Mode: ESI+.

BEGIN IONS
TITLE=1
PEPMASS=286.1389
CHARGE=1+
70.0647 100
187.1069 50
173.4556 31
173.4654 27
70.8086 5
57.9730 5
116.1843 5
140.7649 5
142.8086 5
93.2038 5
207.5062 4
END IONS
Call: Ion formula C12H20N3O5+; adduct and structure open. Class: Carboxylic acids and derivatives. Confidence 0.99. Retention time: 5.5 min. Energy setting: 35.
Peaks:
  m/z 70.0647 C4H8N+
  m/z 187.1069 C8H15N2O3+

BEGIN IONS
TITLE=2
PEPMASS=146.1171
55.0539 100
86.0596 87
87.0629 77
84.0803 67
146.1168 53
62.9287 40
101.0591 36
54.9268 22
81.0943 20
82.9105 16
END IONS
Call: Tentative composition C7H16NO2+. This spectrum alone may not be enough to confirm it. Confidence 0.74. Retention time: 5.5 min. Energy setting: 35.
Peaks:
  m/z 55.0539 C4H7+
  m/z 84.0803 C5H10N+
  m/z 86.0596 C4H8NO+
  m/z 101.0591 C5H9O2+
  m/z 146.1168 precursor

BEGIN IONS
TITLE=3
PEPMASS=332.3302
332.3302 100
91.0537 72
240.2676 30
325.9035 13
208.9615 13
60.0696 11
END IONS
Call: [M]+ of C23H42N; a weak lead is Benzyl-dimethyl-tetradecylammonium, CCCCCCCCCCCCCC[N+](C)(C)Cc1ccccc1 or something close to it. Class: Benzene and substituted derivatives. Confidence 0.60. Retention time: 5.6 min. Energy setting: 35.
Peaks:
  m/z 91.0537 C7H7+
  m/z 240.2676 C16H34N+
  m/z 332.3302 precursor
Ranked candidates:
  60% Benzyl-dimethyl-tetradecylammonium, CCCCCCCCCCCCCC[N+](C)(C)Cc1ccccc1 as [M]+
  4% Piptamine(antibiotic), CCCCCCCCCCCCCCCN(C)Cc1ccccc1 as [M+H]+
  36% none of these

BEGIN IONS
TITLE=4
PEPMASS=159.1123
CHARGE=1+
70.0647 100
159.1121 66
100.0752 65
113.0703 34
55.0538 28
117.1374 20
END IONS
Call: C7H15N2O2+; most likely C7H14N2O2 as [M+H]+. No structure assigned. Confidence 0.85. The spectrum may be mixed. Retention time: 5.6 min. Energy setting: 35.
Peaks:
  m/z 55.0538 C4H7+
  m/z 70.0647 C4H8N+
  m/z 100.0752 C5H10NO+
  m/z 113.0703 C5H9N2O+
  m/z 159.1121 precursor

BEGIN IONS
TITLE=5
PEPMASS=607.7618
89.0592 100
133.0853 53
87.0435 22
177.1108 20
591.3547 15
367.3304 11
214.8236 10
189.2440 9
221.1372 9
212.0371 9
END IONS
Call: Unknown. The spectrum may be mixed. Retention time: 5.6 min. Energy setting: 35.

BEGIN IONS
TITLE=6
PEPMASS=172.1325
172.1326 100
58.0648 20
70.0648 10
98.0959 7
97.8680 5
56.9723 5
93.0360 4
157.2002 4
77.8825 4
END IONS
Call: C9H18NO2+; most likely C9H17NO2 as [M+H]+. No structure assigned. This scan alone may not settle the call. Confidence 0.76. Retention time: 5.6 min. Energy setting: 35.
Peaks:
  m/z 58.0648 C3H8N+
  m/z 70.0648 C4H8N+
  m/z 98.0959 C6H12N+
  m/z 172.1326 precursor

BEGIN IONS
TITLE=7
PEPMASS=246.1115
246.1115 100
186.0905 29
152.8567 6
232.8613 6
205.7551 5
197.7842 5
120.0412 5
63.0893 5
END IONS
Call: Tentative composition C14H16NO3+. This scan alone may not settle the call. Retention time: 5.6 min. Energy setting: 35.

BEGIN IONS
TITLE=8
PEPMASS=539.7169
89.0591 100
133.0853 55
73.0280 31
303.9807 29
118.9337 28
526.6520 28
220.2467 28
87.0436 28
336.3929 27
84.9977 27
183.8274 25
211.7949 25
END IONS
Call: No annotation. The spectrum may be mixed. Retention time: 5.7 min. Energy setting: 35.

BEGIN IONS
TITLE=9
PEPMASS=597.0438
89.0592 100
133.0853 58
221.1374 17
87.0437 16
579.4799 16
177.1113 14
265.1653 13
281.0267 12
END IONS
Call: Unknown. The spectrum may be mixed. Retention time: 5.8 min. Energy setting: 35.

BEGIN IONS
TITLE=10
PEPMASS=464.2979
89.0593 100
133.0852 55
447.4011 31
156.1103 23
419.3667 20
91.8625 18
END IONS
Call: No annotation. The spectrum may be mixed. Retention time: 5.9 min. Energy setting: 35.

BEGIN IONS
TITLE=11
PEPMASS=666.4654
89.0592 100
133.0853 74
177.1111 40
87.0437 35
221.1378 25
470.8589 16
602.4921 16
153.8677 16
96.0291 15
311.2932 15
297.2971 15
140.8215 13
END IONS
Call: Formula candidates: C36H64N3O8+ 0.11. The spectrum may be mixed. Retention time: 5.9 min. Energy setting: 35.

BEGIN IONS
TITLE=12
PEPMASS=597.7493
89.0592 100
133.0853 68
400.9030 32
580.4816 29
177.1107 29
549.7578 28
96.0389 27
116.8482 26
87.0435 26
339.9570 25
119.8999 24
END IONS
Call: Unassigned. The spectrum may be mixed. Retention time: 6.1 min. Energy setting: 35.

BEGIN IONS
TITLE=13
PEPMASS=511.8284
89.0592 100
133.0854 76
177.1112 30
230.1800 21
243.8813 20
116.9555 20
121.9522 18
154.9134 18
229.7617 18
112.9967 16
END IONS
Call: Not annotated. The spectrum may be mixed. Retention time: 6.3 min. Energy setting: 35.

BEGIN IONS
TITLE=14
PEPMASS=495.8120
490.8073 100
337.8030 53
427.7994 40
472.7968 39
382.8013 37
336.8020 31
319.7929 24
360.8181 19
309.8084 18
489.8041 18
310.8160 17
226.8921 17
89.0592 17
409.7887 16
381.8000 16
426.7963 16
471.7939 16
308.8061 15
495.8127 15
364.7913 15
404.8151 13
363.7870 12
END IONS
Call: Likely inorganic or metal-containing ion. Confidence 0.80. Retention time: 6.5 min. Energy setting: 35.

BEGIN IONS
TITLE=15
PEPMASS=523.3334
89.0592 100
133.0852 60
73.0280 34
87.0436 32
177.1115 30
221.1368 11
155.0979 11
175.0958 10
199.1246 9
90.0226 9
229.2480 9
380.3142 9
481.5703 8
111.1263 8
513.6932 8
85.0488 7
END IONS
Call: Formula candidates: C26H48N2NaO7+ 0.23. The spectrum may be mixed. Retention time: 6.7 min. Energy setting: 35.

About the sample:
Species: Homo sapiens
Instrument: Obitrap ID-X Tribrid
Decomposition stage: Skeletonised
Time: 219 days post-mortem
Clinical group: deceased body donor
Method: HILIC, positive ESI, metabolomics
Material: tibial bone
Project: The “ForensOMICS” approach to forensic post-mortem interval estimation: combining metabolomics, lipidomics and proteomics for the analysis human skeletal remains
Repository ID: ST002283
